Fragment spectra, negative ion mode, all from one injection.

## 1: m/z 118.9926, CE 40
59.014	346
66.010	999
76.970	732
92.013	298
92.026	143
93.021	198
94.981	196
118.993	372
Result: Small ions: 59.014 C2H3O2-. The spectrum may be mixed. It comes off at 3.8 min.

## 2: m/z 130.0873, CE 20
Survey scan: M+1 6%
86.025	9	C3H4NO2- loss of C3H8
88.040	21	C3H6NO2- loss of C3H6
130.087	999	C6H12NO2- (precursor)
Result: C6H12NO2-; most likely C6H13NO2 as [M-H]-. No structure assigned. A better scan would help confirm this. It comes off at 3.7 min.

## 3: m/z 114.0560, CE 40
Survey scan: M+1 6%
55.983	5
66.035	8	C4H4N- loss of CH4O2
86.025	9	C3H4NO2- loss of C2H4
112.041	10
114.056	999	C5H8NO2- (precursor)
Result: The ion is C5H8NO2-. It comes off at 3.8 min.

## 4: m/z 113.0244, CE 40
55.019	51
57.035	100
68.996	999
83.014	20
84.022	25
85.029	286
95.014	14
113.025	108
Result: C5H5O3-; most likely C5H6O3 as [M-H]-. No structure assigned. Some main peaks are unassigned, so the spectrum may be mixed. The spectrum may be mixed. It comes off at 3.8 min.

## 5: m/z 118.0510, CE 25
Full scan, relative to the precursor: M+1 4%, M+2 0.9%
66.010	16
72.009	57	C2H2NO2- loss of C2H6O
74.025	999	C2H4NO2- glycinate
90.010	45
118.051	522	C4H8NO3- (precursor)
Result: [M-H]- of C4H9NO3, probably threonine, CC(O)C(N)C(=O)O. Class: Carboxylic acids and derivatives. It comes off at 3.9 min.
Possible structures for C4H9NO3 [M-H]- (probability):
- 0.80 threonine, CC(O)C(N)C(=O)O
- 0.04 1-amino-1,3-dihydroxybutan-2-one, CC(O)C(=O)C(N)O
- 0.16 none of these

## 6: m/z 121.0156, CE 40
65.015	50	C3HN2- loss of CN2O
93.010	37
93.021	53
94.024	61
121.016	999	C4HN4O- (precursor)
Result: Tentative composition C4HN4O-. A better scan would help confirm this. The spectrum may be mixed. It comes off at 3.8 min.

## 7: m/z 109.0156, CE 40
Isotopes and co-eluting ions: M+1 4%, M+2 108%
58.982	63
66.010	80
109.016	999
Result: C3HN4O-; most likely C3H2N4O as [M-H]-. No structure assigned. A better scan would help confirm this. It comes off at 3.9 min.

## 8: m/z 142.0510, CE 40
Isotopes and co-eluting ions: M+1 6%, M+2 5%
55.074	33
59.014	999	C2H3O2- loss of C4H5NO
60.017	913
71.014	35
110.966	34
127.940	34
142.051	601	C6H8NO3- (precursor)
Result: C6H8NO3-; most likely C6H9NO3 as [M-H]-. No structure assigned. It comes off at 3.7 min.

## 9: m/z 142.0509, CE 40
59.014	999	C2H3O2- loss of C4H5NO
60.017	849
76.053	34
85.028	34
142.052	291	C6H8NO3- (precursor)
Result: C6H8NO3-; most likely C6H9NO3 as [M-H]-. No structure assigned. The spectrum may be mixed. It comes off at 3.8 min.

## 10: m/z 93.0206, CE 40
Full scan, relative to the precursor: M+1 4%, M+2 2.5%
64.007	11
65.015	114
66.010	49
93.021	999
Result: C3HN4-; most likely C3H2N4 as [M-H]-. No structure assigned. It comes off at 3.9 min.

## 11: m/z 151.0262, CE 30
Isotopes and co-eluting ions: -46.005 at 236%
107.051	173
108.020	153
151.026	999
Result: The ion is C5H3N4O2-. A better scan would help confirm this. It comes off at 3.7 min.

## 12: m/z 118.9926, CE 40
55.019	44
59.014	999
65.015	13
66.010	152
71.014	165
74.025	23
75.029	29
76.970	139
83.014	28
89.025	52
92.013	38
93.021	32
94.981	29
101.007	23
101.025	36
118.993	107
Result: Small ions: 71.014 C3H3O2-, 59.014 C2H3O2-. The spectrum may be mixed. It comes off at 3.7 min.

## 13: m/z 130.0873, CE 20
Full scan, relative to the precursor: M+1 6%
86.025	7	C3H4NO2- loss of C3H8
88.041	13	C3H6NO2- loss of C3H6
130.087	999	C6H12NO2- (precursor)
Result: C6H12NO2-; most likely C6H13NO2 as [M-H]-. No structure assigned. Class: Carboxylic acids and derivatives. A better scan would help confirm this. It comes off at 3.8 min.

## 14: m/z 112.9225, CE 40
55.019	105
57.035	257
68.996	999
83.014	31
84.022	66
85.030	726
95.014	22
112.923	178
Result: Unassigned. The spectrum may be mixed. It comes off at 3.7 min.

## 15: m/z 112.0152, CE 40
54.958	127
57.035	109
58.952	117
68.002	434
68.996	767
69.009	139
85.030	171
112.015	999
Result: Tentative composition C3H2N3O2-. A better scan would help confirm this. The spectrum may be mixed. It comes off at 3.8 min.

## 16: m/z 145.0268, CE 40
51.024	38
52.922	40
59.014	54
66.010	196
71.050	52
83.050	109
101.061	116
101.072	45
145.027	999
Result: Small ions: 59.014 C2H3O2-, 51.024 C4H3-. The spectrum may be mixed. It comes off at 3.7 min.

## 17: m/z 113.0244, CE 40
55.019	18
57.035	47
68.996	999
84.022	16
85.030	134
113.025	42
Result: C5H5O3-; most likely C5H6O3 as [M-H]-. No structure assigned. Some main peaks are unassigned, so the spectrum may be mixed. The spectrum may be mixed. It comes off at 3.9 min.

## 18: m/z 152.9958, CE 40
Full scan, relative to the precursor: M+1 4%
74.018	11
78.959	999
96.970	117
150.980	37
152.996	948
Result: Reads as inorganic or metal-containing ion. It comes off at 3.8 min.

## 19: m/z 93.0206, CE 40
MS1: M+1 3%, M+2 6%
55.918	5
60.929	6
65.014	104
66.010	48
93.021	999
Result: C3HN4-; most likely C3H2N4 as [M-H]-. No structure assigned. It comes off at 3.8 min.

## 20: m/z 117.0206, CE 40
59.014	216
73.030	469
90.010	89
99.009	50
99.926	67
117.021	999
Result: The ion is C5HN4-. Possibly formed in the source. The spectrum may be mixed. It comes off at 3.8 min.

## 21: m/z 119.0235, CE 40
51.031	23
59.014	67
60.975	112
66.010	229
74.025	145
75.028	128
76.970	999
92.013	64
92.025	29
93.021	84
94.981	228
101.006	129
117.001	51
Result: Small ions: 74.025 C2H4NO2-, 59.014 C2H3O2-. The spectrum may be mixed. It comes off at 3.9 min.

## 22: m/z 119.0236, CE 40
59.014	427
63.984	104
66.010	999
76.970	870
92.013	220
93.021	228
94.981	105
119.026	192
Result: Small ions: 59.014 C2H3O2-. The spectrum may be mixed. It comes off at 3.8 min.

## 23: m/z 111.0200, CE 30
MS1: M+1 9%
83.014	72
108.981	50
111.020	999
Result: The ion is C4H3N2O2-. A better scan would help confirm this. It comes off at 3.7 min.

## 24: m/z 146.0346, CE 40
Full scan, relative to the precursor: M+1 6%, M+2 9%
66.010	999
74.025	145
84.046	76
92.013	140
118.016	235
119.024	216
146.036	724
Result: Tentative composition C7H4N3O-. It comes off at 3.7 min.

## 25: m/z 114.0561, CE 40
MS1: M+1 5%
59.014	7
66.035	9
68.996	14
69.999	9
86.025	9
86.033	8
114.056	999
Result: The ion is C5H8NO2-. It comes off at 3.9 min.

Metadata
Mass spectrometer: Thermo Orbitrap Exploris 120
Run type: pooled QC
Sample metadata: material: Tumor cells; chromatography: HILIC; Atlantis Premier BEH Z-HILIC Column (2.1 × 100 mm, 1.7 μm)
Study: Metabolic Flux Analysis of Glycolysis and the Pentose Phosphate Pathway Using U-¹³C-Glucose Stable Isotope Tracing in Wild-type and sgTIGAR HT-29 Cl.16E Cells
